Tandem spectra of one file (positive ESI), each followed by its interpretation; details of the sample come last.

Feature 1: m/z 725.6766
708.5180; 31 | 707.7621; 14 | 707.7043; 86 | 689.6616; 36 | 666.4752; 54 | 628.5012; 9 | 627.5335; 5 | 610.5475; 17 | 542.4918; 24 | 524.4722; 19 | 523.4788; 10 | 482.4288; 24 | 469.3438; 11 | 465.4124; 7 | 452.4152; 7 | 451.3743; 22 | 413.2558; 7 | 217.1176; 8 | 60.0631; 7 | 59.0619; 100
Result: Tentative composition C44H89N2O5+. Another ion of the same compound would help confirm this. Retention 9.5 min.

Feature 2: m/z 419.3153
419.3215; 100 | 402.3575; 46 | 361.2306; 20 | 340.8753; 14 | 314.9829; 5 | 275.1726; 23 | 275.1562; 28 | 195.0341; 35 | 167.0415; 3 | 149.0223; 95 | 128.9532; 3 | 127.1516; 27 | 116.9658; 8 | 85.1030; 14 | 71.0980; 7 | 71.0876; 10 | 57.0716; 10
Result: Ion C26H43O4+, likely [M+H]+ of C26H42O4; structure open. Retention 9.9 min.

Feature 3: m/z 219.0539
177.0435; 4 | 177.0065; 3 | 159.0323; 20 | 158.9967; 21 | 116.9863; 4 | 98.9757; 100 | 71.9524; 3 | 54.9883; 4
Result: Likely metal adduct ion. Confidence 0.60. Retention 9.4 min.

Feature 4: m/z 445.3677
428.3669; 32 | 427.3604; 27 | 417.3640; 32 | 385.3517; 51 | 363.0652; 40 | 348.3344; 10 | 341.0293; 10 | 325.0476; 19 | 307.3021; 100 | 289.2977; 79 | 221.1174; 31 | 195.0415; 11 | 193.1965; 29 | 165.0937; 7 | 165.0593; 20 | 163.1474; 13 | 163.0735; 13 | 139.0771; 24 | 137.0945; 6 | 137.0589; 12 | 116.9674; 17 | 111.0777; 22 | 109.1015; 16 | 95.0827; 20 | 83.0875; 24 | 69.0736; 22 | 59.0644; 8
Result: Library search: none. No formula scored well. Neutral losses: H2O to 427.3604. By mass alone: 109.1015 C8H13+. Retention 9.7 min.

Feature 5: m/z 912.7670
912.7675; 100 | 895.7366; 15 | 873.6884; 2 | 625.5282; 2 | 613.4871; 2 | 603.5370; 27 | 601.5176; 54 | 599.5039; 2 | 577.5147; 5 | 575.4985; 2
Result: Tentative composition C57H102NO7+. Retention 9.9 min.
Peak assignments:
599.5039: C39H67O4+
601.5176: C39H69O4+
603.5370: C39H71O4+
613.4871: C39H65O5+
895.7366: C57H99O7+ loss of NH3
912.7675: C57H102NO7+ (precursor)

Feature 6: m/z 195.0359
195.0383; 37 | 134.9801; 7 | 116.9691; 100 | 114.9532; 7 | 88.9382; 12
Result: Likely inorganic or metal-containing ion. Confidence 0.80. Retention 9.5 min.

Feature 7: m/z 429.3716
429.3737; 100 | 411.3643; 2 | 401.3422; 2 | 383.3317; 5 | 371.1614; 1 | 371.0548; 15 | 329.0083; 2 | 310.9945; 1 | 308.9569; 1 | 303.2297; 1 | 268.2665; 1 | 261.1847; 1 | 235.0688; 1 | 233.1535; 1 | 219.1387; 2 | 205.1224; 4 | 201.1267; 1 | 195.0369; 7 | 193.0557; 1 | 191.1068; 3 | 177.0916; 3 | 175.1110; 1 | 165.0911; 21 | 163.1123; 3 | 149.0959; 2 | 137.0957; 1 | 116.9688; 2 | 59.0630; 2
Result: Ion C29H49O2+, likely [M+H]+ of C29H48O2; structure open. Likely class: Prenol lipids. Confidence 0.82. Retention 9.5 min.
Peak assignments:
137.0957: C9H13O+
149.0959: C10H13O+
163.1123: C11H15O+
165.0911: C10H13O2+
175.1110: C12H15O+
177.0916: C11H13O2+
191.1068: C12H15O2+
201.1267: C14H17O+
205.1224: C13H17O2+
219.1387: C14H19O2+
233.1535: C15H21O2+ loss of C14H28
261.1847: C17H25O2+ loss of C12H24
383.3317: C27H43O+ loss of C2H6O
401.3422: C27H45O2+ loss of C2H4
411.3643: C29H47O+ loss of H2O
429.3737: C29H49O2+ (precursor)
Ranked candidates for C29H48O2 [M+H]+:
Cc1c(C)c2c(c(C)c1O)CCC(C)(C=CCC(C)CCCC(C)CCCC(C)C)O2 (0.25)
C=C(C)C(CCC(C)CCCC(C)C)CCC1(C)CCc2c(C)c(O)c(C)c(C)c2O1 (0.03)
not listed (0.72)

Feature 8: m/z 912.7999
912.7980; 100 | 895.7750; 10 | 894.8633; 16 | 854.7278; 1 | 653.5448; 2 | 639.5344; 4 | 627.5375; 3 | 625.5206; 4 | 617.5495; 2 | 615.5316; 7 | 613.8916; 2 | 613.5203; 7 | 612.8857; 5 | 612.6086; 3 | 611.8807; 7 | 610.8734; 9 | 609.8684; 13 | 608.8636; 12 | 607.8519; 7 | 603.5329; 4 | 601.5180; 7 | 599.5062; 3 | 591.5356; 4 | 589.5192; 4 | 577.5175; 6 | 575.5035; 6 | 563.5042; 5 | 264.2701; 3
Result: Tentative composition C58H106NO6+. Retention 10.5 min.

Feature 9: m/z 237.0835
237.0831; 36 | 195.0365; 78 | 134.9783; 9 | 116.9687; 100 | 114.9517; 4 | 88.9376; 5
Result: Probably not a sample metabolite as such: calcium adduct ion, CaC8H21O3S+. Confidence 0.93. Retention 9.7 min.

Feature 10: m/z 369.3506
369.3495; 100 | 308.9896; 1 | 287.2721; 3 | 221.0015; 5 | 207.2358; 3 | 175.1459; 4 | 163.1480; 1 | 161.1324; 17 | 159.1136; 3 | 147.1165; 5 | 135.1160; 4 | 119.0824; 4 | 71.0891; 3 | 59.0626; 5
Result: Tentative composition C27H45+. A better scan would help confirm this. Retention 9.3 min.

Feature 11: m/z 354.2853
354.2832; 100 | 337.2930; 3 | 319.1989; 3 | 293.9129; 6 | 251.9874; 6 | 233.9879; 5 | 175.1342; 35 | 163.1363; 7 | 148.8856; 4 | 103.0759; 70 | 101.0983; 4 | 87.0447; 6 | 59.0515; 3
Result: Ion C17H40NO6+, likely [M+NH4]+ of C17H36O6; structure open. Likely class: Organooxygen compounds. Confidence 0.83. Retention 9.7 min.
Peak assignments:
87.0447: C4H7O2+
103.0759: C5H11O2+
163.1363: C11H17N+•
175.1342: C9H19O3+ loss of C8H21NO3
354.2832: C17H40NO6+ (precursor)
Ranked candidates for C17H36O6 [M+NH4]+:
CCCCOCCOCCOCOCCOCCOCCCC (0.36)
not listed (0.64)

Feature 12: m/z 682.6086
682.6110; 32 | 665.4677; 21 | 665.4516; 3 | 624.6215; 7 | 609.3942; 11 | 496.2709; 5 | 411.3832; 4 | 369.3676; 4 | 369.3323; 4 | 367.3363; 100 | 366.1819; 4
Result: Tentative composition C45H78NO3+. The selected precursor is its M+2 isotope peak. Confidence 0.66. Retention 9.6 min.

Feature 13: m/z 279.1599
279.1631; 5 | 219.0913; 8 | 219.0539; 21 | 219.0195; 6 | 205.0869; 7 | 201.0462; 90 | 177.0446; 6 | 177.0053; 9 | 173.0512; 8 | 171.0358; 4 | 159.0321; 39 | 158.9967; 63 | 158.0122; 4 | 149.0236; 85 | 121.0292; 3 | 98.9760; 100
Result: Probably not a sample metabolite as such: calcium adduct ion, CaC10H27N2O4+. Confidence 0.73. Retention 9.7 min.

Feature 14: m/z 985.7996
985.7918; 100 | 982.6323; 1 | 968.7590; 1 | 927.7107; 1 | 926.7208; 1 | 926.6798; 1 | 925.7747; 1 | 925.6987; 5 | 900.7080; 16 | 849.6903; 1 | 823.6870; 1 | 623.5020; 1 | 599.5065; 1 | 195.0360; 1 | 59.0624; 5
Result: Tentative composition C63H105N2O6+. Another ion of the same compound would help confirm this. Confidence 0.86. Retention 10.0 min.
Peak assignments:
823.6870: C53H91O6+ loss of C10H14N2
900.7080: C58H94NO6+ loss of C5H11N
985.7918: C63H105N2O6+ (precursor)

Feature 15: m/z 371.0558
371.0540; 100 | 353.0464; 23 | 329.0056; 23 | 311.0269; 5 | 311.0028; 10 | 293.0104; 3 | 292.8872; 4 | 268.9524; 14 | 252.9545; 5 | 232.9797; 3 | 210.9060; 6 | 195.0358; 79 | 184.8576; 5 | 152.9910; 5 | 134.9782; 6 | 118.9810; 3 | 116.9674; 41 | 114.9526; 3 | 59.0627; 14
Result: Likely metal adduct ion. Confidence 0.78. Retention 9.3 min.

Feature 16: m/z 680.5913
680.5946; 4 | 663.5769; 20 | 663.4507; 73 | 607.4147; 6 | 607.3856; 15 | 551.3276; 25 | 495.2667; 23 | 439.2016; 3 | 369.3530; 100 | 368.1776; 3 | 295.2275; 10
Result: Tentatively CCCc1oc(CCCCCCCCC(=O)OC2CCC3(C)C(=CCC4C3CCC3(C)C(C(C)CCCC(C)C)CCC43)C2)c(C)c1C or a related isomer (C45H74O3, [M+NH4]+). Much of the strong signal is not assigned to this ion. Retention 10.1 min.

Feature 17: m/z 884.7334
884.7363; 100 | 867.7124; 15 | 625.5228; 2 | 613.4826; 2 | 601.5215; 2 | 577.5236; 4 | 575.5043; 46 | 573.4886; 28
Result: Tentative composition C55H98NO7+. Retention 9.6 min.
Peak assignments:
573.4886: C37H65O4+
575.5043: C37H67O4+
613.4826: C39H65O5+
867.7124: C55H95O7+ loss of NH3
884.7363: C55H98NO7+ (precursor)

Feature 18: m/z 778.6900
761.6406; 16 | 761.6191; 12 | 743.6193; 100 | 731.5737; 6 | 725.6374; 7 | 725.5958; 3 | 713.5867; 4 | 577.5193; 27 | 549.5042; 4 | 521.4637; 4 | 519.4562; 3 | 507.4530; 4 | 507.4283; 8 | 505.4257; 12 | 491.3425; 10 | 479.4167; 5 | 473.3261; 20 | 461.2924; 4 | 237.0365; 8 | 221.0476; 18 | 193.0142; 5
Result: Tentative composition C48H92NO6+. A better scan would help confirm this. Retention 9.9 min.

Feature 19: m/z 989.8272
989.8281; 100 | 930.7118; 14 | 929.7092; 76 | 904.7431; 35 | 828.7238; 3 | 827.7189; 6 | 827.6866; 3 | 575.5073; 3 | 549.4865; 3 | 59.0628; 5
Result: Tentative composition C63H109N2O6+. Another ion of the same compound would help confirm this. Retention 10.4 min.

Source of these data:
Species: Homo sapiens
Study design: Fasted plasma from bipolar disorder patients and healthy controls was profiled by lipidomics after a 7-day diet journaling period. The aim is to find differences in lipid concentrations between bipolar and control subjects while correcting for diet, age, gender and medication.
Sample: clinical group: bipolar disorder (type I); material: fasted plasma; method: positive mode QTOF
Study: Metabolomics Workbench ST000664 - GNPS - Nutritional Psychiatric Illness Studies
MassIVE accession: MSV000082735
